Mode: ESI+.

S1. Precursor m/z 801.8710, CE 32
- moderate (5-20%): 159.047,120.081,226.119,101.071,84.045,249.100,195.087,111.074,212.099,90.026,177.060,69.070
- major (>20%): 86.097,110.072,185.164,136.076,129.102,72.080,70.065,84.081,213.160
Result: Fragments with one fitting formula: 136.076 C8H10NO+, 129.102 C6H13N2O+, 120.081 C8H10N+, 110.072 C5H8N3+, 101.071 C4H9N2O+, 86.097 C5H12N+, 84.081 C5H10N+, 84.045 C4H6NO+, 70.065 C4H8N+, 69.070 C5H9+. The spectrum may be mixed. RT 7.8 min.

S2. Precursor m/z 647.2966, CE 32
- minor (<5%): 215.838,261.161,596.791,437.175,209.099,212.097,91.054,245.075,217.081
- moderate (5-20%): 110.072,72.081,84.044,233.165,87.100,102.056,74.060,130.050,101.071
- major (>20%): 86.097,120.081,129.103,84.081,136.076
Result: Fragments with one fitting formula: 136.076 C8H10NO+, 130.050 C5H8NO3+, 129.103 C6H13N2O+, 120.081 C8H10N+, 110.072 C5H8N3+, 102.056 C4H8NO2+, 101.071 C4H9N2O+, 86.097 C5H12N+, 84.081 C5H10N+, 84.044 C4H6NO+, 74.060 C3H8NO+, 72.081 C4H10N+. RT 7.8 min.

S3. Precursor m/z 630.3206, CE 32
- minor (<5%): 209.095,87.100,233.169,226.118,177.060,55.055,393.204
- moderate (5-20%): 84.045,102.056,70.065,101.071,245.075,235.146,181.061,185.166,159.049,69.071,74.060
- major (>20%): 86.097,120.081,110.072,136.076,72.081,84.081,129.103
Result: Formula candidates: C31H42F2N7O5+ (91% of fragment height); C33H48N3O7S+ (85% of fragment height). If right, neutral C31H41F2N7O5, [M+H]+. Assuming C31H42F2N7O5+: fragments: 235.146 C10H20FN2O3+, 209.095 C8H10FN6+, 181.061 C8H9N2O3+, 136.076 C8H10NO+, 129.103 C6H13N2O+, 120.081 C8H10N+, 102.056 C4H8NO2+, 101.071 C4H9N2O+, 86.097 C5H12N+, 84.081 C5H10N+, 84.045 C4H6NO+, 74.060 C3H8NO+, 72.081 C4H10N+, 70.065 C4H8N+, 69.071 C5H9+, 55.055 C4H7+. The spectrum may be mixed. RT 7.8 min.

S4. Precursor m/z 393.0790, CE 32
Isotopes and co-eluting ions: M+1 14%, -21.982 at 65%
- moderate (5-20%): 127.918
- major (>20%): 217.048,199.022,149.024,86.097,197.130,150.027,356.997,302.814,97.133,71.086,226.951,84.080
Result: Precursor loses C6H8O6 to 217.048. Fragments with one fitting formula: 86.097 C5H12N+, 71.086 C5H11+. RT 7.8 min.

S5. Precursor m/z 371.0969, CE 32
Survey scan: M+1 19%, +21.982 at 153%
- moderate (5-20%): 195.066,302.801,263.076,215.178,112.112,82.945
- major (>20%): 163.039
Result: Best ion formula, uncertain: C16H19O10+. RT 7.8 min.
Peak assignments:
- 263.076: C10H15O8+ (loss of C6H4O2)
- 195.066: C10H11O4+ (loss of C6H8O6)
- 163.039: C9H7O3+

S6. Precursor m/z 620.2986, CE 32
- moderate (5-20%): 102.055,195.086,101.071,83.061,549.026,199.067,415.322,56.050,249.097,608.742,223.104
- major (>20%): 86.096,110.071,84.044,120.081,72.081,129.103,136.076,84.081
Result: Fragments with one fitting formula: 136.076 C8H10NO+, 129.103 C6H13N2O+, 120.081 C8H10N+, 110.071 C5H8N3+, 102.055 C4H8NO2+, 101.071 C4H9N2O+, 86.096 C5H12N+, 84.081 C5H10N+, 84.044 C4H6NO+, 83.061 C4H7N2+, 72.081 C4H10N+, 56.050 C3H6N+. The spectrum may be mixed. RT 7.8 min.

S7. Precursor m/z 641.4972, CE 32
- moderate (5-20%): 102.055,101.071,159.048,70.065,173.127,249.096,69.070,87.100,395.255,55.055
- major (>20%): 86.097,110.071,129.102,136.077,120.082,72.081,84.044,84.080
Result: Fragments with one fitting formula: 129.102 C6H13N2O+, 110.071 C5H8N3+, 102.055 C4H8NO2+, 101.071 C4H9N2O+, 86.097 C5H12N+, 84.080 C5H10N+, 84.044 C4H6NO+, 72.081 C4H10N+, 70.065 C4H8N+, 69.070 C5H9+, 55.055 C4H7+. RT 7.9 min.

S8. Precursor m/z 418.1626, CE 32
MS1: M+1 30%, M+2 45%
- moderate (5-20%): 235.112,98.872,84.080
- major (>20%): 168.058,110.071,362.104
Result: Tentatively CC(NC(C)(C)C)C(OC1OC(C(=O)O)C(O)C(O)C1O)c1cccc(Cl)c1 or a related isomer (C19H28ClNO7, [M+H]+). RT 7.9 min.
Peak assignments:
- 235.112: C17H15O+ (loss of C2H14ClNO6)
- 168.058: C9H11ClN+
- 84.080: C5H10N+
Candidates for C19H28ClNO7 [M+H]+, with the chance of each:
- CC(NC(C)(C)C)C(OC1OC(C(=O)O)C(O)C(O)C1O)c1cccc(Cl)c1: 0.65
- not listed: 0.35

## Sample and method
Organism or sample type: Homo sapiens
MS platform: Thermo Q Exactive HF-X Orbitrap
Birth outcome: Not-live birth
Material: seminal plasma
Clinical group: low semen quality
Sample: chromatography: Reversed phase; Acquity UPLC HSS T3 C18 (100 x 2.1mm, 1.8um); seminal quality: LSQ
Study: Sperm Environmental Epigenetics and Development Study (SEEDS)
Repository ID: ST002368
